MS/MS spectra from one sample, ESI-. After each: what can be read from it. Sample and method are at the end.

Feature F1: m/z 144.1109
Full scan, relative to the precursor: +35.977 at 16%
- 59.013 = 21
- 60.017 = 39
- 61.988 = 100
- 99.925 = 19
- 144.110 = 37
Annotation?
Best ion formula, uncertain: C8H15O2-. The selected precursor is its M+1 isotope peak. tR 470 s. CE 35.

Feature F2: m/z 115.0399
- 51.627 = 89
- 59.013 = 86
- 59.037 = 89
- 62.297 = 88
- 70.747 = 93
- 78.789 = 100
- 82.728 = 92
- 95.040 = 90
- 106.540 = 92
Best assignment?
Composition C5H7O3-; not identified further. A better scan would help confirm this. Much of the strong signal is not assigned to this ion. The spectrum may be mixed. tR 472 s. CE 35.

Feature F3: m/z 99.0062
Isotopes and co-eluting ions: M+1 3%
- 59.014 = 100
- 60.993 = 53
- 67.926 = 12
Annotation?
Likely salt cluster ion: C2H4O3Na-. A better scan would help confirm this. Estimated probability 0.95. tR 482 s. CE 35.

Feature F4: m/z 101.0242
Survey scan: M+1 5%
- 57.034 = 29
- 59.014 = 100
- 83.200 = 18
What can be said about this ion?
Composition C4H5O3-; not identified further. Estimated probability 1.00. tR 481 s. CE 35.
Assigned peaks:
- m/z 59.014 C2H3O2-
- m/z 57.034 C3H5O-

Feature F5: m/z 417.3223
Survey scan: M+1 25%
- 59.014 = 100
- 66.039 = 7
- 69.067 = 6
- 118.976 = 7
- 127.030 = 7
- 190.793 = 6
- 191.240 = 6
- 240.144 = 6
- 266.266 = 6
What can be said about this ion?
Best ion formula, uncertain: C23H45O6-. Estimated probability 0.87. tR 472 s. CE 35.
Assigned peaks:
- m/z 59.014 C2H3O2-

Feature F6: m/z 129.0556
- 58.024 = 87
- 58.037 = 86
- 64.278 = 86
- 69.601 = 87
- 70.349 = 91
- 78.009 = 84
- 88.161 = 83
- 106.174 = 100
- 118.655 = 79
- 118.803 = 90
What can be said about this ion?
Composition C6H9O3-; not identified further. A better scan would help confirm this. Much of the strong signal is not assigned to this ion. tR 472 s. CE 35.

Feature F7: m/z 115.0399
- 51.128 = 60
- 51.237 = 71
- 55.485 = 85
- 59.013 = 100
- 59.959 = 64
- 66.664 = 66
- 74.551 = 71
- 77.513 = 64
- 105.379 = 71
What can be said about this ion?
Composition C5H7O3-; not identified further. A better scan would help confirm this. Much of the strong signal is not assigned to this ion. The spectrum may be mixed. tR 477 s. CE 35.

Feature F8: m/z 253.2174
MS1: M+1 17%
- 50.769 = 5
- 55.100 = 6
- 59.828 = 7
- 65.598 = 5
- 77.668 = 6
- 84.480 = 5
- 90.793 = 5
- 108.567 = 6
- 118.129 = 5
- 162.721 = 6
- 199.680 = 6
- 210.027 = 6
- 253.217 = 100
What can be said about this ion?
Best ion formula, uncertain: C16H29O2-. A better scan would help confirm this. tR 482 s. CE 35.

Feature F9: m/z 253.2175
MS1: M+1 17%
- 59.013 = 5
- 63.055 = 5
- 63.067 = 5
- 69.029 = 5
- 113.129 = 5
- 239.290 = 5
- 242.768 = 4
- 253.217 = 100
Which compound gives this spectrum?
Best ion formula, uncertain: C16H29O2-. tR 471 s. CE 35.

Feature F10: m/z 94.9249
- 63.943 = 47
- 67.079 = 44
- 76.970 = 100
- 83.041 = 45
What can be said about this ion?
Likely inorganic or metal-containing ion. A better scan would help confirm this. Estimated probability 0.78. tR 479 s. CE 35.

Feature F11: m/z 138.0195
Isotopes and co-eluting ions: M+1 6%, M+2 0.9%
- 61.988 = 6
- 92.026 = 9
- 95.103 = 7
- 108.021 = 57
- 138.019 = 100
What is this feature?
Composition C6H4NO3-; not identified further. tR 475 s. CE 35.

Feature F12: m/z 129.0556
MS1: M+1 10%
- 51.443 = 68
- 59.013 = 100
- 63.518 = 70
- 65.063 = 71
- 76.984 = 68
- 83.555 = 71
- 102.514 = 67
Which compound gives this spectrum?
Best ion formula, uncertain: C6H9O3-. Much of the strong signal is not assigned to this ion. tR 477 s. CE 35.

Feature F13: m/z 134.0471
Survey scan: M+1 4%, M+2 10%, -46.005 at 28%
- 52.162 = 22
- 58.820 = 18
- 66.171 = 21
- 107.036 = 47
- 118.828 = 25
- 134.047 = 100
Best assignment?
Composition C5H4N5-; not identified further. A better scan would help confirm this. tR 476 s. CE 35.

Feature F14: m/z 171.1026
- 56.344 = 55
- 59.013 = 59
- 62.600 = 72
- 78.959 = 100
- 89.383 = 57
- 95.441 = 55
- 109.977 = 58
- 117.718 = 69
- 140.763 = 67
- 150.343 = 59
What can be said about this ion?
Best ion formula, uncertain: C9H15O3-. Much of the strong signal is not assigned to this ion. The spectrum may be mixed. tR 472 s. CE 35.

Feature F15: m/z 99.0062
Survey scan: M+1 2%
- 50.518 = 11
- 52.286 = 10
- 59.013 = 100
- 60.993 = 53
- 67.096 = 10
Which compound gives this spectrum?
Likely salt cluster ion: C2H4O3Na-. A better scan would help confirm this. Estimated probability 0.95. tR 471 s. CE 35.

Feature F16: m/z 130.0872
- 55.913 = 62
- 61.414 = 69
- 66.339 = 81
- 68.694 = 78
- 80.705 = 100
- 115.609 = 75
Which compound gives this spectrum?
Best ion formula, uncertain: C6H12NO2-. A better scan would help confirm this. Much of the strong signal is not assigned to this ion. tR 474 s. CE 35.

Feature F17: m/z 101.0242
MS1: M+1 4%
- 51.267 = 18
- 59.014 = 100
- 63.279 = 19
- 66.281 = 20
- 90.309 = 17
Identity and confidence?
Composition C4H5O3-; not identified further. A better scan would help confirm this. Estimated probability 0.98. tR 476 s. CE 35.
Assigned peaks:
- m/z 59.014 C2H3O2-

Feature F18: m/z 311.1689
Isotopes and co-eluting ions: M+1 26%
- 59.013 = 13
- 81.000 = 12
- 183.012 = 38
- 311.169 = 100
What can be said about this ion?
Likely formula C17H28O3S ([M-H]-, ion C17H27O3S-). Class: Benzene and substituted derivatives. A better scan would help confirm this. Estimated probability 0.89. tR 472 s. CE 35.
Assigned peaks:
- m/z 311.169 precursor
- m/z 183.012 C8H7O3S-
- m/z 59.013 C2H3O2-
Chance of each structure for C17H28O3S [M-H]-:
- 0.05 4-undecan-3-ylbenzenesulfonic acid, CCCCCCCCC(CC)c1ccc(S(=O)(=O)O)cc1
- 0.05 C11-LAS, CCCCCCC(CCCC)c1ccc(S(=O)(=O)O)cc1
- 0.03 4-undecan-4-ylbenzenesulfonic acid, CCCCCCCC(CCC)c1ccc(S(=O)(=O)O)cc1 (in silico)
- 0.03 4-undecylbenzenesulfonic acid, CCCCCCCCCCCc1ccc(S(=O)(=O)O)cc1
- 0.84 none of these

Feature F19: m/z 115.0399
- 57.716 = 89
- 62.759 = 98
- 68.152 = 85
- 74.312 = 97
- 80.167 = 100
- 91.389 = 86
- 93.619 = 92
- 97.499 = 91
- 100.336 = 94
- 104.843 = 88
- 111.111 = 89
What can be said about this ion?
Best ion formula, uncertain: C5H7O3-. A better scan would help confirm this. Much of the strong signal is not assigned to this ion. The spectrum may be mixed. tR 482 s. CE 35.

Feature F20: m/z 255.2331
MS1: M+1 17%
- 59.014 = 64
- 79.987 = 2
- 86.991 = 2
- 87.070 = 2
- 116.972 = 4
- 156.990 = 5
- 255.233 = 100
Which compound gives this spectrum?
Likely formula C16H32O2 ([M-H]-, ion C16H31O2-). A better scan would help confirm this. Estimated probability 0.86. tR 480 s. CE 35.
Assigned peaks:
- m/z 255.233 precursor
- m/z 59.014 C2H3O2-
Chance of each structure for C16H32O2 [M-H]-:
- 0.12 Tetradecyl acetate, CCCCCCCCCCCCCCOC(C)=O
- 0.03 tetradecan-2-yl acetate, CCCCCCCCCCCCC(C)OC(C)=O
- 0.85 none of these

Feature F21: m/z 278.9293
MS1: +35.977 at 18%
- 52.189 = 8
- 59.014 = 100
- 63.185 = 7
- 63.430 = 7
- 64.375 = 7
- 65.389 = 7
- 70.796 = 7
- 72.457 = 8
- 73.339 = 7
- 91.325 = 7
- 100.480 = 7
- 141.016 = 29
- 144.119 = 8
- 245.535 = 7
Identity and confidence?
Likely salt cluster ion: C4H6O8ClNaK-. A better scan would help confirm this. Estimated probability 0.94. tR 479 s. CE 35.

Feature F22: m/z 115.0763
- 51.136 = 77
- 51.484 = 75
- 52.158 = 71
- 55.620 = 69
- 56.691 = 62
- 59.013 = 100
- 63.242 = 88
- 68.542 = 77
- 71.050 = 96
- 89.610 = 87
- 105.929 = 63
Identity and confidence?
Best ion formula, uncertain: C6H11O2-. Much of the strong signal is not assigned to this ion. The spectrum may be mixed. tR 474 s. CE 35.

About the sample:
Organism: Vibrio cholerae
Mass spectrometer: Thermo Fusion Orbitrap
Method: hilic neg
Material: bacterial cells
Strain: N16961 background
Study: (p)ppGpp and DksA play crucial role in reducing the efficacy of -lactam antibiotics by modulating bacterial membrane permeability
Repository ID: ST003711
